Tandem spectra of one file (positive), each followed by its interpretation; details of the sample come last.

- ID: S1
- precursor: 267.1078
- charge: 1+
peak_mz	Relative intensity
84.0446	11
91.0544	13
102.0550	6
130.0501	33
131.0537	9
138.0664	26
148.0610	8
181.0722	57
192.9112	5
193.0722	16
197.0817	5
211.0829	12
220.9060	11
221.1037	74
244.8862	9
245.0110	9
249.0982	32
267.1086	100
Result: [M+H]+ of C11H14N4O4; best candidate, uncertain: 1-(3-carboxypropyl)-3,7-dimethylxanthine, Cn1cnc2c1c(=O)n(CCCC(=O)O)c(=O)n2C. Class: Imidazopyrimidines. Estimated probability 0.55. Retention time: 484 s.
Structure candidates for C11H14N4O4 [M+H]+, most likely first: 1-(3-carboxypropyl)-3,7-dimethylxanthine, Cn1cnc2c1c(=O)n(CCCC(=O)O)c(=O)n2C: 55%; other: 45%
Peak assignments: 267.1086: C11H15N4O4+ precursor; 249.0982: C11H13N4O3+; 221.1037: C10H13N4O2+; 211.0829: C8H11N4O3+; 193.0722: C8H9N4O2+; 181.0722: C7H9N4O2+; 148.0610: C5H10NO4+; 138.0664: C6H8N3O+; 130.0501: C5H8NO3+; 102.0550: C4H8NO2+; 91.0544: C7H7+; 84.0446: C4H6NO+

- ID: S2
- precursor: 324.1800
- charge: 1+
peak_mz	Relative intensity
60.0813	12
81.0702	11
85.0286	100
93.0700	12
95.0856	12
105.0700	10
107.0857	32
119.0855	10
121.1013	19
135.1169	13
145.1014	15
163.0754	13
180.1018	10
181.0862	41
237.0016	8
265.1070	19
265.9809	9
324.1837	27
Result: Ion C17H26NO5+, likely [M+H]+ of C17H25NO5; structure open. Estimated probability 0.79. Retention time: 203 s.
Peak assignments: 324.1837: C17H26NO5+ precursor; 265.1070: C14H17O5+; 181.0862: C10H13O3+; 180.1018: C10H14NO2+; 163.0754: C10H11O2+; 145.1014: C11H13+; 135.1169: C10H15+; 121.1013: C9H13+; 119.0855: C9H11+; 107.0857: C8H11+; 105.0700: C8H9+; 95.0856: C7H11+; 93.0700: C7H9+; 85.0286: C4H5O2+; 81.0702: C6H9+; 60.0813: C3H10N+

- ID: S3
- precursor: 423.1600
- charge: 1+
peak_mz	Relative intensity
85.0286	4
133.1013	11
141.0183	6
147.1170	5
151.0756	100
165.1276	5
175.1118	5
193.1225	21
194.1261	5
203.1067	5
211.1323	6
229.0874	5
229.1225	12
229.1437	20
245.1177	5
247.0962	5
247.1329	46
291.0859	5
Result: Formula candidates: C28H23O4+ (90% of fragment height); C16H27N2O11+ (100% of fragment height). Assuming C28H23O4+: peaks explained: 247.0962 C14H15O4+, 229.0874 C14H13O3+, 203.1067 C13H15O2+, 175.1118 C12H15O+, 151.0756 C9H11O2+, 141.0183 C6H5O4+, 133.1013 C10H13+, 85.0286 C4H5O2+. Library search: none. Retention time: 185 s.

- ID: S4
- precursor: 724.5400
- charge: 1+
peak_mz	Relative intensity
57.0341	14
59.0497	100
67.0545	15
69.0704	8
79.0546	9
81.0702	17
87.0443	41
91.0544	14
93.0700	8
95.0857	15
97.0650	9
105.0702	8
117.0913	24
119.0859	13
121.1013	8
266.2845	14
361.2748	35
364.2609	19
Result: Low-mass fragments fit 121.1013 C9H13+, 119.0859 C9H11+, 117.0913 C6H13O2+, 105.0702 C8H9+, 97.0650 C6H9O+, 95.0857 C7H11+, 93.0700 C7H9+, 91.0544 C7H7+, 87.0443 C4H7O2+, 81.0702 C6H9+, 79.0546 C6H7+, 69.0704 C5H9+, 67.0545 C5H7+, 59.0497 C3H7O+, 57.0341 C3H5O+. Formula candidates: C41H74NO9+ (100% of fragment height). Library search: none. Retention time: 364 s.

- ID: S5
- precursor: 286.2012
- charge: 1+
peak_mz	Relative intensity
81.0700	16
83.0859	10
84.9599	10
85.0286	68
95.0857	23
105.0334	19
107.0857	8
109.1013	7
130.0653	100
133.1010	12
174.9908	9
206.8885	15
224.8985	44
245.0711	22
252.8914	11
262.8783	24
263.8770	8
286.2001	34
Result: Ion formula probably C15H28NO4+. Estimated probability 0.74. Retention time: 494 s.
Peak assignments: 286.2001: C15H28NO4+ precursor; 133.1010: C10H13+; 130.0653: C9H8N+; 109.1013: C8H13+; 107.0857: C8H11+; 105.0334: C7H5O+; 95.0857: C7H11+; 85.0286: C4H5O2+; 83.0859: C6H11+; 81.0700: C6H9+

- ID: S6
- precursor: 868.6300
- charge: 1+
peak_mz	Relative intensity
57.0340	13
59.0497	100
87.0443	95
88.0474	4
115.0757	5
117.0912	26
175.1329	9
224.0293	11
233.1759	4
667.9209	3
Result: Low-mass fragments fit 117.0912 C6H13O2+, 87.0443 C4H7O2+, 59.0497 C3H7O+, 57.0340 C3H5O+. No confident formula. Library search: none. Retention time: 438 s.

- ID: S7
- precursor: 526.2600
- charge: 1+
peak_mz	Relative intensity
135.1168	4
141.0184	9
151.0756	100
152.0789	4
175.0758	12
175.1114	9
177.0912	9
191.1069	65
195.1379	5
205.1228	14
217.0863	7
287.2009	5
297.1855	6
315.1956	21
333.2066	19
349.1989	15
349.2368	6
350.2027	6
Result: Formula candidates: C33H36NO5+ (92% of fragment height). Assuming C33H36NO5+: fragments: 333.2066 C20H29O4+, 315.1956 C20H27O3+, 297.1855 C20H25O2+, 287.2009 C19H27O2+, 217.0863 C13H13O3+, 205.1228 C13H17O2+, 195.1379 C12H19O2+, 191.1069 C12H15O2+, 177.0912 C11H13O2+, 175.1114 C12H15O+, 175.0758 C11H11O2+, 151.0756 C9H11O2+, 141.0184 C6H5O4+. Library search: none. Retention time: 239 s.

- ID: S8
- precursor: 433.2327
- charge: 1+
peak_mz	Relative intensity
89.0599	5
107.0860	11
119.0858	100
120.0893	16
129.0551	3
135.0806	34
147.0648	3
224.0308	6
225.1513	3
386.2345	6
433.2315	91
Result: Low-mass fragments fit 135.0806 C9H11O+, 119.0858 C9H11+, 107.0860 C8H11+, 89.0599 C4H9O2+. Formula candidates: C23H33N2O6+ (89% of fragment height). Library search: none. Retention time: 338 s.

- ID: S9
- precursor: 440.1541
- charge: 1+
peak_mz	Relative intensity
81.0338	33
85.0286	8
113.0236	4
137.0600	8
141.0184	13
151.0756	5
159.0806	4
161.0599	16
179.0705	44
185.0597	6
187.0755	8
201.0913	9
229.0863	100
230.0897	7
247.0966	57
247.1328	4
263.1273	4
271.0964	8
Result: Ion formula probably C20H26NO10+. Estimated probability 0.55. Retention time: 174 s.
Peak assignments: 271.0964: C16H15O4+; 263.1273: C15H19O4+; 247.0966: C14H15O4+; 229.0863: C14H13O3+; 201.0913: C13H13O2+; 187.0755: C12H11O2+; 185.0597: C12H9O2+; 179.0705: C10H11O3+; 161.0599: C10H9O2+; 159.0806: C11H11O+; 151.0756: C9H11O2+; 141.0184: C6H5O4+; 137.0600: C8H9O2+; 85.0286: C4H5O2+; 81.0338: C5H5O+

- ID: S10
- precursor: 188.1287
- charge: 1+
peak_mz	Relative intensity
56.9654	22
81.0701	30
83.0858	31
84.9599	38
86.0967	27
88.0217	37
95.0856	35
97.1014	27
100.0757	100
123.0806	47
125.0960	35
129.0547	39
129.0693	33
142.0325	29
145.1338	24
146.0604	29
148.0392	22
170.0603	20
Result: Ion formula probably C9H18NO3+. Estimated probability 0.85. Retention time: 279 s.
Peak assignments: 129.0547: C6H9O3+; 125.0960: C8H13O+; 123.0806: C8H11O+; 100.0757: C5H10NO+; 97.1014: C7H13+; 95.0856: C7H11+; 86.0967: C5H12N+; 83.0858: C6H11+; 81.0701: C6H9+

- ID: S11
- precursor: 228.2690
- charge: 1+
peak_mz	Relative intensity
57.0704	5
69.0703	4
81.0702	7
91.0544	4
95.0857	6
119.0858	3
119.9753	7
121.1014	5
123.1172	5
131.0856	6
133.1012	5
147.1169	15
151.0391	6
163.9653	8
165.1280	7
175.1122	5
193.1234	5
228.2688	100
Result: Ion formula probably C15H34N+. This spectrum alone may not be enough to confirm it. Retention time: 300 s.

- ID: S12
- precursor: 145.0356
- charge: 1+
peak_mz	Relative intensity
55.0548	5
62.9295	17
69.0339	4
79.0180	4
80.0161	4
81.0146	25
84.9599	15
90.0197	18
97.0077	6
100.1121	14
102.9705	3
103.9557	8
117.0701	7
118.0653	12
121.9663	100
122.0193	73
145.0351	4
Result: No confident formula. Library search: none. Retention time: 276 s.

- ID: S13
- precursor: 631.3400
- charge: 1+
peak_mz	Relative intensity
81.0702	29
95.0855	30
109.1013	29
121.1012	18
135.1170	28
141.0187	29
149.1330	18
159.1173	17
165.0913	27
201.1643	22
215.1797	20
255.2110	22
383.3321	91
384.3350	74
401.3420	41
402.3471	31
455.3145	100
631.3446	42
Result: Low-mass fragments fit 159.1173 C12H15+, 149.1330 C11H17+, 141.0187 C6H5O4+, 135.1170 C10H15+, 121.1012 C9H13+, 109.1013 C8H13+, 95.0855 C7H11+, 81.0702 C6H9+. No confident formula. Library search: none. Retention time: 251 s.

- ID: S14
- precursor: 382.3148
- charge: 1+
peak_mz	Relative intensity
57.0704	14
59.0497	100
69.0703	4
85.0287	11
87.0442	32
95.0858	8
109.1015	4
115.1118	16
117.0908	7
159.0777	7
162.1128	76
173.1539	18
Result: Low-mass fragments fit 173.1539 C10H21O2+, 162.1128 C7H16NO3+, 95.0858 C7H11+, 87.0442 C4H7O2+, 85.0287 C4H5O2+, 59.0497 C3H7O+, 57.0704 C4H9+. No confident formula. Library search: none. Retention time: 289 s.

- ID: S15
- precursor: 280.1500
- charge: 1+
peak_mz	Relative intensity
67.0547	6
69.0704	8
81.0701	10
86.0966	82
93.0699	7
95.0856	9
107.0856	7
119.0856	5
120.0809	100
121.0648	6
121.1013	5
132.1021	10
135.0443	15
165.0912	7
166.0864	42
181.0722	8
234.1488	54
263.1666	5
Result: Low-mass fragments fit 132.1021 C6H14NO2+, 107.0856 C8H11+, 93.0699 C7H9+, 86.0966 C5H12N+, 81.0701 C6H9+, 69.0704 C5H9+, 67.0547 C5H7+. No confident formula. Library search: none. Retention time: 219 s.

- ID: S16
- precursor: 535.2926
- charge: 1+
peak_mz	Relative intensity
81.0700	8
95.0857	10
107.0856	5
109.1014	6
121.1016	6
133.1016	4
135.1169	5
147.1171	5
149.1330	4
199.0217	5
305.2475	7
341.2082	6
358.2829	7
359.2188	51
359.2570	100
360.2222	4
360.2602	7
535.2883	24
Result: Low-mass fragments fit 121.1016 C9H13+, 109.1014 C8H13+, 107.0856 C8H11+, 95.0857 C7H11+, 81.0700 C6H9+. No confident formula. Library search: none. Retention time: 231 s.

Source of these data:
Organism or sample type: Homo sapiens
MS platform: Q Exactive
Run details: method: C18 positive ESI, Q Exactive; material: urine; clinical group: healthy; extract: methanol
Dataset: Amerindians UrbanizationGradient
Repository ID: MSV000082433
